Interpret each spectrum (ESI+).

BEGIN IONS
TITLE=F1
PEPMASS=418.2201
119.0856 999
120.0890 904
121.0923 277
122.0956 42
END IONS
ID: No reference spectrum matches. Formula: undetermined. By mass alone: 119.0856 C9H11+. RT = 336 s

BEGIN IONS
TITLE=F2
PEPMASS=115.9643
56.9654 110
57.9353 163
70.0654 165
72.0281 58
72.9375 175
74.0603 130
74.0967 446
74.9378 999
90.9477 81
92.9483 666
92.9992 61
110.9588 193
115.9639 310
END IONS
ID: Reads as inorganic or metal-containing ion. RT = 340 s

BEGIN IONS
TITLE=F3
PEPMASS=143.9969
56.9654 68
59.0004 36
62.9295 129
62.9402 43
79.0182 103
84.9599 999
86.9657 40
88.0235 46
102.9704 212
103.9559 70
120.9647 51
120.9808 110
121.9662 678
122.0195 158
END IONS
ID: Reads as inorganic or metal-containing ion. RT = 341 s

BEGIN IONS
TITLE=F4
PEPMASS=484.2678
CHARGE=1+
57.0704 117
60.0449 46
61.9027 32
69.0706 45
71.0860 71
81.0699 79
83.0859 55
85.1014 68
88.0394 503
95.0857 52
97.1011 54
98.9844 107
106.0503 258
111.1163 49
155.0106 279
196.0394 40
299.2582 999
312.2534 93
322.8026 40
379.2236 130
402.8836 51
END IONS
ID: Tentatively the lipid LPS 15:0 (C21H42NO9P, [M+H]+). RT = 344 s.
Peak assignments: 57.0704 C4H9+; 60.0449 C2H6NO+; 69.0706 C5H9+; 71.0860 C5H11+; 81.0699 C6H9+; 83.0859 C6H11+; 85.1014 C6H13+; 88.0394 C3H6NO2+; 95.0857 C7H11+; 97.1011 C7H13+; 98.9844 H4O4P+; 106.0503 C3H8NO3+; 111.1163 C8H15+; 155.0106 C3H8O5P+; 299.2582 C18H35O3+; 312.2534 C18H34NO3+; 379.2236 C18H36O6P+

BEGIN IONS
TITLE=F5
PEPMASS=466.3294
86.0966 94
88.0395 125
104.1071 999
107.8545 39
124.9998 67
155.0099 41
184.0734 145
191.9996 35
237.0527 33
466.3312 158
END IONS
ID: Tentatively the lipid LPC O-15:1 (C23H48NO6P, [M+H]+). RT = 348 s.
Peak assignments: 86.0966 C5H12N+; 88.0395 C3H6NO2+; 104.1071 C5H14NO+; 124.9998 C2H6O4P+; 155.0099 C3H8O5P+; 184.0734 C5H15NO4P+; 466.3312 precursor

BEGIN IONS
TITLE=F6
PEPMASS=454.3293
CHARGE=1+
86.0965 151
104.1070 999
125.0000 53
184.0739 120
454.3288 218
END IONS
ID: Likely the lipid LPC O-14:0 (C22H48NO6P, [M+H]+). RT = 349 s.
Peak assignments: 86.0965 C5H12N+; 104.1070 C5H14NO+; 125.0000 C2H6O4P+; 184.0739 C5H15NO4P+; 454.3288 precursor

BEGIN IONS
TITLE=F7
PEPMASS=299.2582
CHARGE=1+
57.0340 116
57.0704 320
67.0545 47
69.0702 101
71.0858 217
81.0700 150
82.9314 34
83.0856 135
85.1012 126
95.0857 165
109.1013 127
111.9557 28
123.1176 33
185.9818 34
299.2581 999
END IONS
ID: Likely the lipid MG 15:0 (C18H36O4, [M+H-H2O]+). RT = 350 s.
Peak assignments: 57.0340 C3H5O+; 57.0704 C4H9+; 67.0545 C5H7+; 69.0702 C5H9+; 71.0858 C5H11+; 81.0700 C6H9+; 83.0856 C6H11+; 85.1012 C6H13+; 95.0857 C7H11+; 109.1013 C8H13+; 123.1176 C9H15+; 299.2581 precursor

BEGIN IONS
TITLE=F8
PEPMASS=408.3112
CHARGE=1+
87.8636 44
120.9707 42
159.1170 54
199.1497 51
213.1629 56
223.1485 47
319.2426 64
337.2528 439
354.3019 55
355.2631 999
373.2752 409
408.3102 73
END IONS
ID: Likely 7alpha-hydroxy-3-oxo-5beta-cholan-24-oate, CC(CCC(=O)O)C1CCC2C3C(O)CC4CC(=O)CCC4(C)C3CCC12C or a close isomer (C24H38O4, [M+NH4]+). Class: Steroids and steroid derivatives. RT = 350 s.
Peak assignments: 159.1170 C12H15+; 213.1629 C16H21+; 223.1485 C17H19+; 319.2426 C24H31+ loss of H11NO4; 337.2528 C24H33O+ loss of H9NO3; 355.2631 C24H35O2+ loss of 2 H2O + NH3; 408.3102 precursor
Chance of each structure for C24H38O4 [M+NH4]+: 12alpha-hydroxy-3-oxo-5beta-cholan-24-oate, CC(CCC(=O)O)C1CCC2C3CCC4CC(=O)CCC4(C)C3CC(O)C12C 28%; 7alpha-hydroxy-3-oxo-5beta-cholan-24-oate, CC(CCC(=O)O)C1CCC2C3C(O)CC4CC(=O)CCC4(C)C3CCC12C 21%; CC(CCC(=O)O)C1CCC2C3CC(=O)C4CC(O)CCC4(C)C3CCC12C 3%; not listed 48%

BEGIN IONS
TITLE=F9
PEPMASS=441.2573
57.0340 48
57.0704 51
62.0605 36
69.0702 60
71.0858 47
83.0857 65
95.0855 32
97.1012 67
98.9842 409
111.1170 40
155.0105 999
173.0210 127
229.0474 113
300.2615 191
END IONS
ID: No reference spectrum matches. Formula: undetermined. By mass alone: 97.1012 C7H13+, 83.0857 C6H11+, 69.0702 C5H9+. RT = 351 s

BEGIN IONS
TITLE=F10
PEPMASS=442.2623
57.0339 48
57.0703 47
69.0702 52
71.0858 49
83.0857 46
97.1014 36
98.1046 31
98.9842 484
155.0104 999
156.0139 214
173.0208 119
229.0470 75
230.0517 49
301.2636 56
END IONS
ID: Ion formula probably C23H40NO5S+. Another ion of the same compound would help confirm this. Much of the strong signal is not assigned to this ion. RT = 352 s

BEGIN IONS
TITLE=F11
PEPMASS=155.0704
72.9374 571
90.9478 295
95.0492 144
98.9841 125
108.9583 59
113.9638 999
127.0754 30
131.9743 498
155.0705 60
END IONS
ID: Composition C8H11O3+; not identified further. Much of the strong signal is not assigned to this ion. RT = 353 s

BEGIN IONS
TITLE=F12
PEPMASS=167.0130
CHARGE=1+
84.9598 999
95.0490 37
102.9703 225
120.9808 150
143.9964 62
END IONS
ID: Reads as inorganic or metal-containing ion. RT = 360 s

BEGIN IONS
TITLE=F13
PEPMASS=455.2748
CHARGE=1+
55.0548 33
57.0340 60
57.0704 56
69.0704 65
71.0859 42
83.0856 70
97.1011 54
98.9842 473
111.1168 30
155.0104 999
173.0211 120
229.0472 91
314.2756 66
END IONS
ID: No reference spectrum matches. Formula: undetermined. By mass alone: 97.1011 C7H13+, 83.0856 C6H11+, 57.0704 C4H9+, 57.0340 C3H5O+. RT = 365 s

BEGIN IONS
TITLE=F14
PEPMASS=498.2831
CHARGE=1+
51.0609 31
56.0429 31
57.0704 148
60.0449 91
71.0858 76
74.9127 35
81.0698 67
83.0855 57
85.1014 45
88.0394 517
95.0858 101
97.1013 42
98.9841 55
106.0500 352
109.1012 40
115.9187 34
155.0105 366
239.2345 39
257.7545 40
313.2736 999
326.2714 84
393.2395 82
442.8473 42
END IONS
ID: Tentatively the lipid LPS 16:0 (C22H44NO9P, [M+H]+). RT = 367 s.
Peak assignments: 57.0704 C4H9+; 60.0449 C2H6NO+; 71.0858 C5H11+; 81.0698 C6H9+; 83.0855 C6H11+; 85.1014 C6H13+; 88.0394 C3H6NO2+; 95.0858 C7H11+; 97.1013 C7H13+; 98.9841 H4O4P+; 106.0500 C3H8NO3+; 155.0105 C3H8O5P+; 313.2736 C19H37O3+; 393.2395 C19H38O6P+

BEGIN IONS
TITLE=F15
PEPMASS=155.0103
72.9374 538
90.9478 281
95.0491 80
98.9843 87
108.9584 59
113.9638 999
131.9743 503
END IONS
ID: Ion formula probably C3H8O5P+. A better scan would help confirm this. Much of the strong signal is not assigned to this ion. RT = 367 s

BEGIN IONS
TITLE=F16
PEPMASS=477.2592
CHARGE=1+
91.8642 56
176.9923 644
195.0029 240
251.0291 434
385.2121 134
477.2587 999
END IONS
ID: Tentatively the lipid LPG O-15:1 (C21H43O8P, [M+Na]+). RT = 368 s.
Peak assignments: 176.9923 C3H7NaO5P+; 195.0029 C3H9NaO6P+; 251.0291 C6H13NaO7P+; 385.2121 C18H35NaO5P+ loss of C3H8O3; 477.2587 precursor

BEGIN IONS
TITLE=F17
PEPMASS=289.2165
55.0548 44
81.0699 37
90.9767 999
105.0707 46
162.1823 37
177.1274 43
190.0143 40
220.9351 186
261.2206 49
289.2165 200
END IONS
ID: Composition C19H29O2+; not identified further. A better scan would help confirm this. Much of the strong signal is not assigned to this ion. RT = 371 s

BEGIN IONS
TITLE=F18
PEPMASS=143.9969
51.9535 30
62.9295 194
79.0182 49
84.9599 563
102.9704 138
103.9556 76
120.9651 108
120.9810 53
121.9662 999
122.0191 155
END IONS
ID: Reads as inorganic or metal-containing ion. RT = 371 s

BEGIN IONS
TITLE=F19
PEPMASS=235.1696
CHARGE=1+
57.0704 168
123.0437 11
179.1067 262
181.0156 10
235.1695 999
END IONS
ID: [M+H]+ of C15H22O2, probably 3,5-Ditert-butyl-4-hydroxybenzaldehyde, CC(C)(C)c1cc(C=O)cc(C(C)(C)C)c1O. RT = 380 s.
Peak assignments: 57.0704 C4H9+; 123.0437 C7H7O2+; 179.1067 C11H15O2+ loss of C4H8; 235.1695 precursor
Chance of each structure for C15H22O2 [M+H]+: 3,5-Ditert-butyl-4-hydroxybenzaldehyde, CC(C)(C)c1cc(C=O)cc(C(C)(C)C)c1O 88%; 3,5-Di-tert-butylsalicylaldehyde, CC(C)(C)c1cc(C=O)c(O)c(C(C)(C)C)c1 6%; not listed 6%

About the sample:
Source given for the study: environmental samples
MS platform: Q Exactive
Method: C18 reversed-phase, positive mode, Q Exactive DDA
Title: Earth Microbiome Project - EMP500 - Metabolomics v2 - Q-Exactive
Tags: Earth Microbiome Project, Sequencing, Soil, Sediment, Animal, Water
